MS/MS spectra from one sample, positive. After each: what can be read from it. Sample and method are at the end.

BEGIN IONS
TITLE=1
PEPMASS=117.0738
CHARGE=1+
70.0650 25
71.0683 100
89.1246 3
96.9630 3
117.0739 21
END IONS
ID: Composition C5H10NO2+; not identified further. What was isolated is the M+1 isotope of that ion. Retention time: 2.7 min. CE 50.

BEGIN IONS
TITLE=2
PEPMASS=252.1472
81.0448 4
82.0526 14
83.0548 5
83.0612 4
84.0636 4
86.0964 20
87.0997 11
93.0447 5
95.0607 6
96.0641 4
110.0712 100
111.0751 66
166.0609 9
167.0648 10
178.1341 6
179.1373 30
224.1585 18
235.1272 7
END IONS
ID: By mass alone: 110.0712 C5H8N3+, 95.0607 C5H7N2+, 86.0964 C5H12N+. The spectrum may be mixed. Retention time: 2.7 min. CE 50.

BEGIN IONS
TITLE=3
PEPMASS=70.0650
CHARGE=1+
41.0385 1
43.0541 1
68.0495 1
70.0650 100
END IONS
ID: Composition C4H8N+; not identified further. Retention time: 2.7 min. CE 50.
Assigned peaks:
- 70.0650: precursor
- 43.0541: C3H7+ (HCN lost)
- 41.0385: C3H5+ (CH3N lost)

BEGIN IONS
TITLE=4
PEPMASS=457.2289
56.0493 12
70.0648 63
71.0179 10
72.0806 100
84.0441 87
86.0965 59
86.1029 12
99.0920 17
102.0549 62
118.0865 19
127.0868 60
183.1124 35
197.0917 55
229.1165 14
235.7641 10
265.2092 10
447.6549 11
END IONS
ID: Ranked ion formulas (unconfirmed): C20H33N4O8+, score 0.58. The first would be C20H32N4O8 as [M+H]+. Under C20H33N4O8+: main product ions: 197.0917 C9H13N2O3+, 183.1124 C9H15N2O2+, 127.0868 C6H11N2O+, 118.0865 C5H12NO2+, 102.0549 C4H8NO2+, 99.0920 C5H11N2+, 86.0965 C5H12N+, 84.0441 C4H6NO+, 72.0806 C4H10N+, 70.0648 C4H8N+, 56.0493 C3H6N+. Retention time: 2.7 min. CE 50.

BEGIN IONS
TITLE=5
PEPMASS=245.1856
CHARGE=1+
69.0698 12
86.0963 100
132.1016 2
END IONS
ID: Tentatively H-Leu-Ile-OH, CCC(C)C(NC(=O)C(N)CC(C)C)C(=O)O or a related isomer (C12H24N2O3, [M+H]+). Class: Carboxylic acids and derivatives. Retention time: 2.7 min. CE 50.
Possible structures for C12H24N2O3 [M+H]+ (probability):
- Isoleucylisoleucine, CCC(C)C(N)C(=O)NC(C(=O)O)C(C)CC, p=6%
- Leucylleucine, CC(C)CC(N)C(=O)NC(CC(C)C)C(=O)O, p=5%
- H-Leu-Ile-OH, CCC(C)C(NC(=O)C(N)CC(C)C)C(=O)O, p=5%
- H-Ile-Leu-OH, CCC(C)C(N)C(=O)NC(CC(C)C)C(=O)O, p=4%
- something else, p=80%
Assigned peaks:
- 86.0963: C5H12N+
- 69.0698: C5H9+

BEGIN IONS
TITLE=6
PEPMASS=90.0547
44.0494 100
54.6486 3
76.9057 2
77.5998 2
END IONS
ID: Likely formula C3H7NO2 ([M+H]+, ion C3H8NO2+). This scan alone may not settle the call. Retention time: 2.7 min. CE 50.
Possible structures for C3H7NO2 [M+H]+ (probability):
- Alanine, CC(N)C(=O)O, p=22%
- something else, p=78%
Assigned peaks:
- 44.0494: C2H6N+ (CH2O2 lost)

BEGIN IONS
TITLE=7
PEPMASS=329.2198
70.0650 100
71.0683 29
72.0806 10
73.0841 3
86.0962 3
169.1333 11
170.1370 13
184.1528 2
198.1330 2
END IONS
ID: By mass alone: 169.1333 C9H17N2O+, 72.0806 C4H10N+, 70.0650 C4H8N+. The spectrum may be mixed. Retention time: 2.7 min. CE 50.

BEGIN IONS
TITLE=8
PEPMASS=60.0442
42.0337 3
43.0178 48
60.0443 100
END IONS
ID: Composition C2H6NO+; not identified further. Class: Carboximidic acids and derivatives. May be an in-source fragment. Retention time: 2.7 min. CE 50.
Assigned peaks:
- 60.0443: precursor
- 43.0178: C2H3O+ (NH3 lost)
- 42.0337: C2H4N+ (H2O lost)

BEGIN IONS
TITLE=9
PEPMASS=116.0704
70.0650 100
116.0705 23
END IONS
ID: Likely formula C5H9NO2 ([M+H]+, ion C5H10NO2+). Class: Carboxylic acids and derivatives. This scan alone may not settle the call. Retention time: 2.7 min. CE 50.
Possible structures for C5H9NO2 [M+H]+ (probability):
- Proline, O=C(O)C1CCCN1, p=33%
- something else, p=67%
Assigned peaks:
- 116.0705: precursor
- 70.0650: C4H8N+ (CH2O2 lost)

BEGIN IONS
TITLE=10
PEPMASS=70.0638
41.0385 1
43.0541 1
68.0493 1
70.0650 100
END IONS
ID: Tentative composition C4H8N+. The spectrum may be mixed. Retention time: 2.7 min. CE 50.
Assigned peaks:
- 70.0650: precursor
- 43.0541: C3H7+ (HCN lost)
- 41.0385: C3H5+ (CH3N lost)

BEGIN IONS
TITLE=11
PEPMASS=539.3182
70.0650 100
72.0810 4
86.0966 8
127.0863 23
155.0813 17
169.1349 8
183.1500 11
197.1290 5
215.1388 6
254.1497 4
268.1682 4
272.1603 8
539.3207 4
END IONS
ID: Tentatively CCC(C)C(NC(=O)C1CCCN1C(=O)CN)C(=O)NCC(=O)N1CCCC1C(=O)NC(C(=O)O)C(C)C or a related isomer (C25H42N6O7, [M+H]+). Class: Polypeptides. Retention time: 2.8 min. CE 50.
Possible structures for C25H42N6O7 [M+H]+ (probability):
- CCC(C)C(NC(=O)C1CCCN1C(=O)CN)C(=O)NCC(=O)N1CCCC1C(=O)NC(C(=O)O)C(C)C, p=18%
- CC(C)CC(NC(=O)C1CCCN1C(=O)CN)C(=O)NCC(=O)N1CCCC1C(=O)NC(C(=O)O)C(C)C (in silico), p=5%
- something else, p=77%
Assigned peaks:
- 539.3207: precursor
- 272.1603: C12H22N3O4+
- 215.1388: C10H19N2O3+
- 197.1290: C10H17N2O2+
- 183.1500: C10H19N2O+
- 155.0813: C7H11N2O2+
- 127.0863: C6H11N2O+
- 86.0966: C5H12N+
- 70.0650: C4H8N+

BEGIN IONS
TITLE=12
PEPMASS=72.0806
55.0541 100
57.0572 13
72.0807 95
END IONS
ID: Tentative composition C4H10N+. May be an in-source fragment. Retention time: 2.8 min. CE 50.
Assigned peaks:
- 72.0807: precursor
- 55.0541: C4H7+ (NH3 lost)

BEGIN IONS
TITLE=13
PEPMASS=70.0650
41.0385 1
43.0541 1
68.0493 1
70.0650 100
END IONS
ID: Composition C4H8N+; not identified further. May be an in-source fragment. Retention time: 2.8 min. CE 50.
Assigned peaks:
- 70.0650: precursor
- 43.0541: C3H7+ (HCN lost)
- 41.0385: C3H5+ (CH3N lost)

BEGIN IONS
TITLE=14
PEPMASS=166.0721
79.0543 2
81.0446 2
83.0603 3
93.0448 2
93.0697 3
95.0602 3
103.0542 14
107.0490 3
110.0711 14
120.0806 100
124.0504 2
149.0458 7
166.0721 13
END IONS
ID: Tentative composition C6H8N5O+. Much of the strong signal is not assigned to this ion. The spectrum may be mixed. Retention time: 2.8 min. CE 50.

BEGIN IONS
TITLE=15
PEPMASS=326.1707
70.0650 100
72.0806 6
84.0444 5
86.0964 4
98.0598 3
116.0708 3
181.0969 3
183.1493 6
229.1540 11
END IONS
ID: Likely formula C15H23N3O5 ([M+H]+, ion C15H24N3O5+). The spectrum may be mixed. Retention time: 2.8 min. CE 50.
Possible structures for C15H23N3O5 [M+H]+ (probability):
- CC(C)C(NC(=O)C1CCCN1C(=O)C1CCC(=O)N1)C(=O)O (in silico), p=10%
- something else, p=90%
Assigned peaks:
- 229.1540: C11H21N2O3+ (C4H3NO2 lost)
- 183.1493: C10H19N2O+
- 84.0444: C4H6NO+
- 72.0806: C4H10N+
- 70.0650: C4H8N+

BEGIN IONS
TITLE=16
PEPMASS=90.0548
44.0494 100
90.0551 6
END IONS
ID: Likely formula C3H7NO2 ([M+H]+, ion C3H8NO2+). This scan alone may not settle the call. Retention time: 2.8 min. CE 50.
Possible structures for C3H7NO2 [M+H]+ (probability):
- Alanine, CC(N)C(=O)O, p=31%
- Sarcosine, CNCC(=O)O, p=3%
- beta-Alanine, NCCC(=O)O, p=3%
- something else, p=63%
Assigned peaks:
- 90.0551: precursor
- 44.0494: C2H6N+ (CH2O2 lost)

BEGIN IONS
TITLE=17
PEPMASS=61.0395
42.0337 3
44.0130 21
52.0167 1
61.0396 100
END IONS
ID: Likely Urea, NC(N)=O (CH4N2O, [M+H]+). Class: Organic carbonic acids and derivatives. Retention time: 2.8 min. CE 50.
Possible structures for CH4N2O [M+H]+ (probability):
- Urea, NC(N)=O, p=79%
- something else, p=21%
Assigned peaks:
- 61.0396: precursor
- 44.0130: CH2NO+ (NH3 lost)

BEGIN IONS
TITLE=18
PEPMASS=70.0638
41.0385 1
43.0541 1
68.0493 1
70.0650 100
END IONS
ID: Tentative composition C4H8N+. Retention time: 2.8 min. CE 50.
Assigned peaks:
- 70.0650: precursor
- 43.0541: C3H7+ (HCN lost)
- 41.0385: C3H5+ (CH3N lost)

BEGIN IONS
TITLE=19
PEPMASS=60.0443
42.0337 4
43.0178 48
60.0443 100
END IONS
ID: Composition C2H6NO+; not identified further. Retention time: 2.8 min. CE 50.
Assigned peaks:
- 60.0443: precursor
- 43.0178: C2H3O+ (NH3 lost)
- 42.0337: C2H4N+ (H2O lost)

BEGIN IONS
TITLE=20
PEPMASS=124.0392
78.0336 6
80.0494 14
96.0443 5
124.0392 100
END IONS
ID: Likely nicotinic acid, O=C(O)c1cccnc1 (C6H5NO2, [M+H]+). Class: Pyridines and derivatives. Retention time: 2.8 min. CE 50.
Possible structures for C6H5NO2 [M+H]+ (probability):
- nicotinic acid, O=C(O)c1cccnc1, p=88%
- something else, p=12%
Assigned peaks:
- 124.0392: precursor
- 96.0443: C5H6NO+ (CO lost)
- 80.0494: C5H6N+ (CO2 lost)
- 78.0336: C5H4N+ (CH2O2 lost)

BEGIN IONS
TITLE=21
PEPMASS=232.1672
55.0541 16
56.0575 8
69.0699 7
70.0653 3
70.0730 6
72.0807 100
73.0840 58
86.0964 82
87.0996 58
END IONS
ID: By mass alone: 86.0964 C5H12N+, 72.0807 C4H10N+, 69.0699 C5H9+, 55.0541 C4H7+. The spectrum may be mixed. Retention time: 2.8 min. CE 50.

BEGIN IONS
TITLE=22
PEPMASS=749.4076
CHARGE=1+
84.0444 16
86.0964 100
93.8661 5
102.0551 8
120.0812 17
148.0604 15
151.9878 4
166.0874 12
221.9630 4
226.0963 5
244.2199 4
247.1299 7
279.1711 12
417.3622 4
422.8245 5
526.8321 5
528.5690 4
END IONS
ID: Likely formula C36H56N6O11 ([M+H]+, ion C36H57N6O11+). Retention time: 2.8 min. CE 50.
Assigned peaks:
- 279.1711: C15H23N2O3+
- 247.1299: C11H15N6O+
- 221.9630: C3N3O9+
- 148.0604: C5H10NO4+
- 120.0812: C8H10N+
- 102.0551: C4H8NO2+
- 86.0964: C5H12N+
- 84.0444: C4H6NO+

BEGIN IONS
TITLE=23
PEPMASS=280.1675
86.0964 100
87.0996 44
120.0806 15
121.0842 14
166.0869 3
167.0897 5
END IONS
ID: By mass alone: 120.0806 C8H10N+, 86.0964 C5H12N+. The spectrum may be mixed. Retention time: 2.8 min. CE 50.

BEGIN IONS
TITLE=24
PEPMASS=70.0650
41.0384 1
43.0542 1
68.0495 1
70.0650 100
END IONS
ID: Composition C4H8N+; not identified further. May be an in-source fragment. Retention time: 2.9 min. CE 50.
Assigned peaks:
- 70.0650: precursor
- 43.0542: C3H7+ (HCN lost)
- 41.0384: C3H5+ (CH3N lost)

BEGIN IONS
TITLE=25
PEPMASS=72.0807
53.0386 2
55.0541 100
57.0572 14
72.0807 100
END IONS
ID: Composition C4H10N+; not identified further. May be an in-source fragment. Retention time: 2.9 min. CE 50.
Assigned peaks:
- 72.0807: precursor
- 55.0541: C4H7+ (NH3 lost)

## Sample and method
Sample origin: Escherichia coli
MS platform: Thermo Orbitrap Exploris 240
Time: 2 h
Material: culture supernatant
Treatment: untreated growth control
Strain: clinical isolate
Run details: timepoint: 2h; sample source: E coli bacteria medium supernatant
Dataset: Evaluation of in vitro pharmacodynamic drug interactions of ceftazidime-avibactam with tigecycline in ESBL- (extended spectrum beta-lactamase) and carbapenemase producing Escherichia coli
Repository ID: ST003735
